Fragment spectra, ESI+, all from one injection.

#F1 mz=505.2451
mz=135.1169 abundance=7 id=C10H15+
mz=191.1014 abundance=5
mz=233.1175 abundance=12 id=C14H17O3+
mz=269.1526 abundance=5
mz=293.2117 abundance=6 id=C18H29O3+
mz=311.2006 abundance=5 id=C21H27O2+
mz=329.2108 abundance=100 id=C21H29O3+
mz=330.2144 abundance=23
mz=331.2141 abundance=6
mz=341.2177 abundance=6
ID: Ion formula probably C27H37O9+. tR 5.0 min.

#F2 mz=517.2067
mz=189.0910 abundance=9 id=C12H13O2+
mz=257.1524 abundance=7 id=C15H22NaO2+
mz=279.1284 abundance=5
mz=295.1709 abundance=28 id=C20H23O2+
mz=301.1152 abundance=11
mz=323.1649 abundance=50 id=C21H23O3+
mz=324.1701 abundance=18
mz=341.1756 abundance=100 id=C21H25O4+
mz=342.1785 abundance=19
mz=343.1862 abundance=7
ID: Ion formula probably C25H34NaO10+. tR 3.0 min.

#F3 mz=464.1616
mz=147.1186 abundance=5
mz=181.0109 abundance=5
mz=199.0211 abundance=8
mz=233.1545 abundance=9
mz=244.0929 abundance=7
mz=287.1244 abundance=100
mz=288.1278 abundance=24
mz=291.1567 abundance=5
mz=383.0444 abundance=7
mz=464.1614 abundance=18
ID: Formula: undetermined. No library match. tR 3.8 min.

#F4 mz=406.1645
mz=182.0569 abundance=46 id=C7H8N3O3+
mz=183.0599 abundance=4
mz=192.0776 abundance=7 id=C9H10N3O2+
mz=210.0882 abundance=100 id=C9H12N3O3+
mz=211.0898 abundance=9
mz=406.1639 abundance=44 id=C19H25ClN5O3+ (precursor)
ID: Ion formula probably C19H25ClN5O3+. tR 3.2 min.

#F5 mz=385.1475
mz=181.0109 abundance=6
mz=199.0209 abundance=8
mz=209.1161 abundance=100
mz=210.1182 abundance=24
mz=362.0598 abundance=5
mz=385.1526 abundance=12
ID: Ion formula probably C16H26NaO9+. tR 2.2 min.

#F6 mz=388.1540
mz=148.0513 abundance=32 id=C7H6N3O+
mz=148.0857 abundance=7
mz=176.0824 abundance=100 id=C9H10N3O+
mz=177.0867 abundance=11
mz=194.0605 abundance=4
mz=205.1087 abundance=11 id=C10H13N4O+
mz=209.0838 abundance=6 id=C11H14ClN2+
mz=278.1062 abundance=3
mz=356.1285 abundance=2
mz=388.1525 abundance=5 id=C19H23ClN5O2+ (precursor)
ID: Tentatively 4'-hydroxytrazodone, O=c1n(CCCN2CCN(c3ccc(O)c(Cl)c3)CC2)nc2ccccn12 (C19H22ClN5O2, [M+H]+). Likely class: Diazinanes. tR 3.9 min.
Candidates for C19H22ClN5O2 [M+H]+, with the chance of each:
  4'-hydroxytrazodone, O=c1n(CCCN2CCN(c3ccc(O)c(Cl)c3)CC2)nc2ccccn12: 0.61
  O=c1n(CCC[N+]2([O-])CCN(c3cccc(Cl)c3)CC2)nc2ccccn12: 0.04
  other: 0.35

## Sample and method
Species: Homo sapiens
Mass spectrometer: maXis
Preparation in this study: Swabs extracted in 90% ethanol; samples injected in 50% MeOH with 1 uM sulfadimethoxine; C18 reversed-phase UHPLC on a Bruker maXis Impact, positive mode MS/MS.
Study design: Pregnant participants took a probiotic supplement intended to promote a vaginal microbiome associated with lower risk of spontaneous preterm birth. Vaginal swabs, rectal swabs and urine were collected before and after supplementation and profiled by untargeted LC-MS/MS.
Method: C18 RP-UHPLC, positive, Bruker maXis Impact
Treatment: before probiotic supplement
Clinical group: pregnant
Material: urine
Study: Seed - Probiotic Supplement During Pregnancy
